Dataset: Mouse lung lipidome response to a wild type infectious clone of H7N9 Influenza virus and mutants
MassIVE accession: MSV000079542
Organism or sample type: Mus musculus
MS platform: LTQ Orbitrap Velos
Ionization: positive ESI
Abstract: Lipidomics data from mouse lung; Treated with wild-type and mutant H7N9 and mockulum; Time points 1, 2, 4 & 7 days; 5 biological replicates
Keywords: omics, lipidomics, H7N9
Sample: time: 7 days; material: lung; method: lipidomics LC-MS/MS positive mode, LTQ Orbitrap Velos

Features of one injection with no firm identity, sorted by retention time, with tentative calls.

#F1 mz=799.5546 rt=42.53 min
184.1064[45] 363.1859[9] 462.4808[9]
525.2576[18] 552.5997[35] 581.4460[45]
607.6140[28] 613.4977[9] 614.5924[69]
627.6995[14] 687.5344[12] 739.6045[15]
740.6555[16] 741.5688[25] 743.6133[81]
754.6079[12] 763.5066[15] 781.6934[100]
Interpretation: Best ion formula, uncertain: C43H80N2O9P+. Another ion of the same compound would help confirm this. Much of the strong signal is not assigned to this ion.

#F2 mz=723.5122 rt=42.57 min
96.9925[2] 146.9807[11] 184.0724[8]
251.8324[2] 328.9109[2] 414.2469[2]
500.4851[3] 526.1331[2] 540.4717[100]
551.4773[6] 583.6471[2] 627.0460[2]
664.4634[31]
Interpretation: Best ion formula, uncertain: C38H76O10P+. Another ion of the same compound would help confirm this. Confidence 0.57.
Assigned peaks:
- 551.4773: C31H68O5P+ loss of C7H8O5

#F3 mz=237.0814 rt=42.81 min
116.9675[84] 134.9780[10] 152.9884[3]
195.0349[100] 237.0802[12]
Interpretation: Probably not a sample metabolite as such: calcium adduct ion, CaC8H21O3S+. Confidence 0.93.

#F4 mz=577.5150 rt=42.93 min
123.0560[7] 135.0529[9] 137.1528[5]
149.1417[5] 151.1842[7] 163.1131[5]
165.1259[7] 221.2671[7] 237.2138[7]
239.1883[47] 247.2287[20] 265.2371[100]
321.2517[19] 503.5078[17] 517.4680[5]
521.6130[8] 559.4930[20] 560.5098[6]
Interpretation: The ion is C37H69O4+. A better scan would help confirm this.

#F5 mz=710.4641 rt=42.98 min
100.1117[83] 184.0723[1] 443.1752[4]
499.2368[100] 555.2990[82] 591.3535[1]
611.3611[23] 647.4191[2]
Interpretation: Candidate ion formulas, none certain: C35H68NO13+ (97% of fragment height). Under C35H68NO13+: fragment formulas: 611.3611 C29H55O13+, 555.2990 C25H47O13+, 499.2368 C21H39O13+.

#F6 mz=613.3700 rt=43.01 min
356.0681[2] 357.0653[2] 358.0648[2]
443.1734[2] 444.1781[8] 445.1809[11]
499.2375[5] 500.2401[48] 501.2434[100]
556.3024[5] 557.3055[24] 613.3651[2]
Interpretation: Candidate ion formulas, none certain: C36H53O8+ (75% of fragment height). The first would be C36H52O8 as [M+H]+. Under C36H53O8+: main product ions: 557.3055 C32H45O8+, 501.2434 C28H37O8+.

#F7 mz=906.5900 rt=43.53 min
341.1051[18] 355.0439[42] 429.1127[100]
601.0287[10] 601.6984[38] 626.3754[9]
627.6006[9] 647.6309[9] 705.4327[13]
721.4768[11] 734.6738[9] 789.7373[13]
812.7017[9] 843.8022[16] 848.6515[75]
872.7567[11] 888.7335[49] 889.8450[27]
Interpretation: Best ion formula, uncertain: C47H87NO13P+. What was isolated is the M+2 isotope of that ion.

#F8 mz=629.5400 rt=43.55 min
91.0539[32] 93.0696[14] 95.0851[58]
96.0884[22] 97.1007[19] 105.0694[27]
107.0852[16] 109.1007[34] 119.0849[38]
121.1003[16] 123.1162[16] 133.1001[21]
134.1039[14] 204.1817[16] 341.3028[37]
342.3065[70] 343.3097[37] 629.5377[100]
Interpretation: Fragments with one fitting formula: 133.1001 C10H13+, 123.1162 C9H15+, 121.1003 C9H13+, 119.0849 C9H11+, 109.1007 C8H13+, 107.0852 C8H11+, 105.0694 C8H9+, 97.1007 C7H13+, 95.0851 C7H11+, 93.0696 C7H9+, 91.0539 C7H7+. Commonly read as 91.0539 (benzyl or tropylium), though other structures fit.

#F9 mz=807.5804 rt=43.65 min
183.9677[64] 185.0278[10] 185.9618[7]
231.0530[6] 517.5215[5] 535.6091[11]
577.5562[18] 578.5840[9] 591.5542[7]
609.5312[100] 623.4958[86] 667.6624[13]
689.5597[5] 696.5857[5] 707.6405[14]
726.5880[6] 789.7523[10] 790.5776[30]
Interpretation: Likely the lipid PC 34:2;O2 (C42H80NO10P, [M+NH4]+). A better scan would help confirm this. Confidence 0.74.
Assigned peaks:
- 591.5542: C34H76N2O3P+
- 578.5840: C38H76NO2+

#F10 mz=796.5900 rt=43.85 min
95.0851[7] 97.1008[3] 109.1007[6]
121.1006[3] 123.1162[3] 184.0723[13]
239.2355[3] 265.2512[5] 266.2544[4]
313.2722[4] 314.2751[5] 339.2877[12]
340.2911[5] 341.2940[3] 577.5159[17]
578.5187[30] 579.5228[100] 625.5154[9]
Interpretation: Fragments with one fitting formula: 109.1007 C8H13+, 95.0851 C7H11+.

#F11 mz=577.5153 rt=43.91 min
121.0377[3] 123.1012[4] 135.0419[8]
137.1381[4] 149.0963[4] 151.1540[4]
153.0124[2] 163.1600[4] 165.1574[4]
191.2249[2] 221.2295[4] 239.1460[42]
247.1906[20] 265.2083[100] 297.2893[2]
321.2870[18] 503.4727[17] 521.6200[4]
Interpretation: The ion is C37H69O4+. A better scan would help confirm this.

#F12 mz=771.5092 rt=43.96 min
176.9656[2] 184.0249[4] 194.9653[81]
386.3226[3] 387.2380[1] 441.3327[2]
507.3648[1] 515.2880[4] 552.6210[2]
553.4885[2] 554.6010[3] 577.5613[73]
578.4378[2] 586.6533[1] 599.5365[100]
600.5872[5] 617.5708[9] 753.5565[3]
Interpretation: Best ion formula, uncertain: C40H77NaO10P+.
Assigned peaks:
- 617.5708: C37H77O6+ loss of C3NaO4P
- 599.5365: C38H72NaO3+ loss of C2H5O7P
- 194.9653: C2H5NaO7P+

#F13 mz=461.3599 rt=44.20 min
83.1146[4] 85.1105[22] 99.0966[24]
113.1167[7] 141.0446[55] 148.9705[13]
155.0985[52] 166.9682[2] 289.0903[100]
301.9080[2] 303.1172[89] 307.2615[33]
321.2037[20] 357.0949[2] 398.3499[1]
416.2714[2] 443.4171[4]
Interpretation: The ion is C29H49O4+. A better scan would help confirm this. Much of the strong signal is not assigned to this ion.

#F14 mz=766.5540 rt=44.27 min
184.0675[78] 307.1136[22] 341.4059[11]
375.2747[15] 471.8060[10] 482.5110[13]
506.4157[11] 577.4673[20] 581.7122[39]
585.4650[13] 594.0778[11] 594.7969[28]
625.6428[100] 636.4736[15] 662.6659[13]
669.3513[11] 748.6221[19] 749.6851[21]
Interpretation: Best ion formula, uncertain: C40H81NO10P+. Much of the strong signal is not assigned to this ion.

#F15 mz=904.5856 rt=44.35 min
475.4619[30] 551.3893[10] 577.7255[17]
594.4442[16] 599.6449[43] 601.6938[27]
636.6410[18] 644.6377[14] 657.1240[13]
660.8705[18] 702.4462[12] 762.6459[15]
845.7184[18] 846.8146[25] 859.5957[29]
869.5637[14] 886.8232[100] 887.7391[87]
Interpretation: Best ion formula, uncertain: C47H87NO13P+. Much of the strong signal is not assigned to this ion.

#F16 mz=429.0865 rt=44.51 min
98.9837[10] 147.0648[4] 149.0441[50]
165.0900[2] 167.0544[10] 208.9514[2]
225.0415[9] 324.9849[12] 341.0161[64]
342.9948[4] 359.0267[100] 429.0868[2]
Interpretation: Likely siloxane background ion. Confidence 0.95.

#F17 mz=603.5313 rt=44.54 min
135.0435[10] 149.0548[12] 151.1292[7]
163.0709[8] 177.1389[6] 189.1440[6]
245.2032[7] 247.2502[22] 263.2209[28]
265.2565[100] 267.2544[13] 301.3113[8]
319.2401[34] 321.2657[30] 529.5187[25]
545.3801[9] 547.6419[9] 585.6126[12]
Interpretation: Best ion formula, uncertain: C39H71O4+.

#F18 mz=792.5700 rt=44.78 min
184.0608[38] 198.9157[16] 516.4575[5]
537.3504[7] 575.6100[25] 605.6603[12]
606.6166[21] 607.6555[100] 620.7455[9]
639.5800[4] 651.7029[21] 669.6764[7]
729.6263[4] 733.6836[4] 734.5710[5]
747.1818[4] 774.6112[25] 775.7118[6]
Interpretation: Best ion formula, uncertain: C42H83NO10P+. Much of the strong signal is not assigned to this ion.

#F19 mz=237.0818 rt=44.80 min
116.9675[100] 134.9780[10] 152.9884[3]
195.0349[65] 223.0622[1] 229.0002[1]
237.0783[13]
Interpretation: Probably not a sample metabolite as such: calcium adduct ion, CaC8H21O3S+. Confidence 0.93.

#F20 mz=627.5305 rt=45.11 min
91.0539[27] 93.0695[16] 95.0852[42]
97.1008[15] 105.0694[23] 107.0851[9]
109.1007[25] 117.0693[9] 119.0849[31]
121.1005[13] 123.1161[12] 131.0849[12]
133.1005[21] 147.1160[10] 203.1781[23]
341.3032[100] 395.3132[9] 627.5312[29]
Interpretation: Best ion formula, uncertain: C41H71O4+.
Assigned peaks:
- 627.5312: C41H71O4+ (precursor)
- 395.3132: C24H43O4+
- 341.3032: C21H41O3+
- 203.1781: C15H23+
- 147.1160: C11H15+
- 133.1005: C10H13+
- 131.0849: C10H11+
- 123.1161: C9H15+
- 121.1005: C9H13+
- 119.0849: C9H11+
- 117.0693: C9H9+
- 109.1007: C8H13+
- 107.0851: C8H11+
- 105.0694: C8H9+
- 97.1008: C7H13+
- 95.0852: C7H11+
- 93.0695: C7H9+
- 91.0539: C7H7+

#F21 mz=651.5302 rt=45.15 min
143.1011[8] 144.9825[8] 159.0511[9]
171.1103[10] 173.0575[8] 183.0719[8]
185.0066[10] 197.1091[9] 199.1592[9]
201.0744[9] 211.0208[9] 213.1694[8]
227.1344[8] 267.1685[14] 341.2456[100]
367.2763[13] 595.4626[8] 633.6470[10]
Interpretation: Likely formula C43H72O5 ([M+H-H2O]+, ion C43H71O4+). Likely class: Glycerolipids. A better scan would help confirm this. Confidence 0.88.
Assigned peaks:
- 341.2456: C23H33O2+

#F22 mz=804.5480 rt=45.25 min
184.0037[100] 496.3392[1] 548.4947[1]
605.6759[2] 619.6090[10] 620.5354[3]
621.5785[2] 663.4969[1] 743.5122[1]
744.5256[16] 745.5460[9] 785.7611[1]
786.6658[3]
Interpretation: Best ion formula, uncertain: C46H79NO8P+.

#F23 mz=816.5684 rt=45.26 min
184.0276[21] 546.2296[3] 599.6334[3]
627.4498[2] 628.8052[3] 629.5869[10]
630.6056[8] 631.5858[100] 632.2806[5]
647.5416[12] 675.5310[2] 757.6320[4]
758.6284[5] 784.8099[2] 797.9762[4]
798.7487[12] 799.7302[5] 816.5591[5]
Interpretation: Best ion formula, uncertain: C44H83NO10P+. A better scan would help confirm this. Confidence 0.73.
Assigned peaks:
- 631.5858: C38H79O6+ loss of C6H4NO4P
- 629.5869: C42H77O3+ loss of C2H6NO7P
- 184.0276: C8H9O3P+•

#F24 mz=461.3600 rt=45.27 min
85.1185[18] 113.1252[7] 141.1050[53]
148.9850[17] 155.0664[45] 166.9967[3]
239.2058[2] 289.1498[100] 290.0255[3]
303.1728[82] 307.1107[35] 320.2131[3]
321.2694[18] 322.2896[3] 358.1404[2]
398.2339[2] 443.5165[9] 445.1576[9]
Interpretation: Best ion formula, uncertain: C29H49O4+. Another ion of the same compound would help confirm this. Much of the strong signal is not assigned to this ion.

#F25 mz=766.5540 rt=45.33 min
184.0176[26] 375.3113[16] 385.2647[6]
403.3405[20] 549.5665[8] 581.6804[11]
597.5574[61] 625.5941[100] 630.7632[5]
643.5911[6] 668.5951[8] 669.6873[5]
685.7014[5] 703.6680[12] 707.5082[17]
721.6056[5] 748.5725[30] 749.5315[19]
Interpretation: Best ion formula, uncertain: C40H81NO10P+. A better scan would help confirm this.
